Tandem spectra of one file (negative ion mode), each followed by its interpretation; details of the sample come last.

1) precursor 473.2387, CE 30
Large (> 25 %): [59.014 [C2H3O2-], 87.009 [C3H3O3-]]
Small (≤ 25 %): [98.000]
Best ion formula, uncertain: C23H37O10-. This ion alone may not settle the call. Estimated probability 0.71. The spectrum may be mixed. Retention time: 9.6 min.

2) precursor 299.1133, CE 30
Large (> 25 %): [54.029, 57.034 [C3H5O-], 59.014 [C2H3O2-], 191.980]
Best ion formula, uncertain: C14H19O7-. Estimated probability 0.83. The spectrum may be mixed. Retention time: 9.6 min.

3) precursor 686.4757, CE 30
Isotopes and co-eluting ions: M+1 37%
Large (> 25 %): [227.202 [C14H27O2-], 228.205, 279.233 [C18H31O2-], 280.236, 281.240]
Small (≤ 25 %): [101.954, 106.971, 108.046 [C6H6NO-], 118.848, 245.882, 336.987, 394.755]
Ion formula C37H69NO8P-; adduct and structure open. Class: Glycerophospholipids. Estimated probability 0.99. Retention time: 9.6 min.

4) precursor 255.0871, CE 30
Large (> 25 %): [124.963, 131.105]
Best ion formula, uncertain: C12H15O6-. A better scan would help confirm this. The spectrum may be mixed. Retention time: 9.6 min.

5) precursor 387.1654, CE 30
Large (> 25 %): [59.014 [C2H3O2-]]
Small (≤ 25 %): [57.035 [C3H5O-], 63.052, 114.986, 213.148, 324.000]
Best ion formula, uncertain: C18H27O9-. Estimated probability 0.82. The spectrum may be mixed. Retention time: 9.6 min.

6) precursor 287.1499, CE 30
Large (> 25 %): [59.014 [C2H3O2-]]
Small (≤ 25 %): [86.079, 87.009 [C3H3O3-], 110.896, 113.061 [C6H9O2- loss of C8H14O4], 147.014, 152.866, 203.974, 227.974]
Best ion formula, uncertain: C14H23O6-. Estimated probability 0.57. The spectrum may be mixed. Retention time: 9.6 min.

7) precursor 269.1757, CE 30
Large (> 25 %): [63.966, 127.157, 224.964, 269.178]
Ion formula C15H25O4-; adduct and structure open. A better scan would help confirm this. The spectrum may be mixed. Retention time: 9.6 min.

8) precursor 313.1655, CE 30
Large (> 25 %): [59.014 [C2H3O2-], 313.166 [C16H25O6- precursor]]
Small (≤ 25 %): [87.009 [C3H3O3-], 91.022, 212.066, 247.810, 255.197]
Best ion formula, uncertain: C16H25O6-. A better scan would help confirm this. Estimated probability 0.76. The spectrum may be mixed. Retention time: 9.6 min.

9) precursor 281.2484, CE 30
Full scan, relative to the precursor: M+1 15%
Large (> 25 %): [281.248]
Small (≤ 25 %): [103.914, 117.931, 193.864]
Best ion formula, uncertain: C18H33O2-. A better scan would help confirm this. Retention time: 9.6 min.

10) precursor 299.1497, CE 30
Large (> 25 %): [59.014 [C2H3O2-], 62.903, 87.009 [C3H3O3-], 126.114, 190.228, 299.150 [C15H23O6- precursor]]
Best ion formula, uncertain: C15H23O6-. Estimated probability 0.67. The spectrum may be mixed. Retention time: 9.6 min.

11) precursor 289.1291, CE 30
Large (> 25 %): [59.014 [C2H3O2-]]
Small (≤ 25 %): [57.034 [C3H5O-], 60.017, 62.063, 97.066 [C6H9O- loss of C7H12O6], 104.144, 121.947, 228.975, 289.130 [C13H21O7- precursor]]
Best ion formula, uncertain: C13H21O7-. A better scan would help confirm this. Estimated probability 0.88. The spectrum may be mixed. Retention time: 9.6 min.

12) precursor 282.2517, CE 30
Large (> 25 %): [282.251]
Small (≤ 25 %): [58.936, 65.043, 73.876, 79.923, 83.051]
Best ion formula, uncertain: C18H33O2-. What was isolated is the M+1 isotope of that ion. Retention time: 9.6 min.

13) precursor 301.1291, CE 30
Large (> 25 %): [59.014 [C2H3O2-], 99.046 [C5H7O2-]]
Small (≤ 25 %): [74.075, 87.009 [C3H3O3-], 214.160, 248.853, 288.094]
Best ion formula, uncertain: C14H21O7-. Estimated probability 0.87. The spectrum may be mixed. Retention time: 9.6 min.

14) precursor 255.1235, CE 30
Large (> 25 %): [211.133 [C12H19O3- loss of CO2], 232.287, 255.125 [C13H19O5- precursor]]
Best ion formula, uncertain: C13H19O5-. A better scan would help confirm this. Estimated probability 0.79. The spectrum may be mixed. Retention time: 9.6 min.
Chance of each structure for C13H20O5 [M-H]-: Tricladic acid C, C=C(C(=O)O)C(=CCCCCCCCO)C(=O)O: 0.04; Tricladic acid B, C=C(C(=O)O)C(=CCCCCC(O)CC)C(=O)O: 0.03; Tricladic acid A, C=C(C(=O)O)C(=CCCCCCC(C)O)C(=O)O: 0.03; none of these: 0.90

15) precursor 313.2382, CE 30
Large (> 25 %): [59.014 [C2H3O2-], 87.009 [C3H3O3-], 313.239 [C18H33O4- precursor]]
Small (≤ 25 %): [91.022, 116.871]
Best ion formula, uncertain: C18H33O4-. Estimated probability 0.57. The spectrum may be mixed. Retention time: 9.6 min.

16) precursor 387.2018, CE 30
Large (> 25 %): [59.014 [C2H3O2-], 387.200 [C19H31O8- precursor]]
Small (≤ 25 %): [83.990, 120.048]
Best ion formula, uncertain: C19H31O8-. Estimated probability 0.77. The spectrum may be mixed. Retention time: 9.6 min.

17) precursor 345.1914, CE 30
Large (> 25 %): [59.014 [C2H3O2-]]
Small (≤ 25 %): [57.035 [C3H5O-], 65.898, 87.096, 99.084, 216.165]
Best ion formula, uncertain: C17H29O7-. Estimated probability 0.65. The spectrum may be mixed. Retention time: 9.6 min.

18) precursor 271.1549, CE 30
Large (> 25 %): [59.014 [C2H3O2-], 87.009 [C3H3O3- loss of C11H20O2], 151.147, 187.953, 188.906, 271.154 [C14H23O5- precursor]]
Best ion formula, uncertain: C14H23O5-. Estimated probability 0.51. The spectrum may be mixed. Retention time: 9.6 min.

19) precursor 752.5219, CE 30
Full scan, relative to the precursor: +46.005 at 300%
Large (> 25 %): [196.084, 243.019, 267.233 [C17H31O2-], 277.218 [C18H29O2-], 303.233 [C20H31O2-], 378.337 [C24H44NO2-], 560.797]
Best ion formula, uncertain: C42H75NO8P-. Retention time: 9.6 min.

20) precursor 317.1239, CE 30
Large (> 25 %): [59.014 [C2H3O2-], 87.009 [C3H3O3-], 99.045 [C5H7O2-]]
Small (≤ 25 %): [57.034 [C3H5O-], 113.060 [C6H9O2-]]
Best ion formula, uncertain: C14H21O8-. Estimated probability 0.57. The spectrum may be mixed. Retention time: 9.6 min.

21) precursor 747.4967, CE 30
Large (> 25 %): [267.233 [C17H31O2-], 295.264 [C19H35O2-], 301.217 [C20H29O2-]]
Small (≤ 25 %): [257.229, 463.286]
Tentatively CCC=CCC=CCC=CCC=CCC=CCCCC(=O)OC(COC(=O)CCCCCCCC=CCCCCCCCCC)COP(=O)(O)OC or a related isomer (C43H73O8P, [M-H]-). Class: Glycerophospholipids. Estimated probability 0.61. Retention time: 9.6 min.
Chance of each structure for C43H73O8P [M-H]-: CCC=CCC=CCC=CCC=CCC=CCCCC(=O)OC(COC(=O)CCCCCCCC=CCCCCCCCCC)COP(=O)(O)OC: 0.61; CCC=CCC=CCC=CCC=CCCCCC(=O)OC(COC(=O)CCCCCCCCCC=CCC=CCCCCCC)COP(=O)(O)OC: 0.04; none of these: 0.35

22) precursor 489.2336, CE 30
Large (> 25 %): [59.014 [C2H3O2-], 71.014 [C3H3O2-], 87.009 [C3H3O3-], 143.071 [C7H11O3-], 155.136, 229.839, 255.997]
Best ion formula, uncertain: C23H37O11-. Estimated probability 0.65. The spectrum may be mixed. Retention time: 9.6 min.

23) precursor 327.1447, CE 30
Large (> 25 %): [58.999, 59.014 [C2H3O2-], 97.065 [C6H9O-]]
Best ion formula, uncertain: C16H23O7-. This ion alone may not settle the call. Estimated probability 0.81. The spectrum may be mixed. Retention time: 9.6 min.

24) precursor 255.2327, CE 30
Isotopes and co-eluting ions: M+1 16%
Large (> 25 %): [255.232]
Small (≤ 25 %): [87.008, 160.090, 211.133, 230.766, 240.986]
Best ion formula, uncertain: C16H31O2-. A better scan would help confirm this. Retention time: 9.6 min.

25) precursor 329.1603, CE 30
Large (> 25 %): [59.014 [C2H3O2-], 329.161 [C16H25O7- precursor]]
Small (≤ 25 %): [59.010, 261.031]
Ion formula C16H25O7-; adduct and structure open. A better scan would help confirm this. Estimated probability 0.92. The spectrum may be mixed. Retention time: 9.6 min.

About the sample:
Organism or sample type: Caenorhabditis elegans
Mass spectrometer: Thermo Orbitrap ID-X Tribrid
Genotype: wild type
Material: whole worms (day 1 adults)
Medium: NGM plates with OP50, 51 mM NaCl
Method: negative mode lipidomics, C18
Time: day 1 adult
Run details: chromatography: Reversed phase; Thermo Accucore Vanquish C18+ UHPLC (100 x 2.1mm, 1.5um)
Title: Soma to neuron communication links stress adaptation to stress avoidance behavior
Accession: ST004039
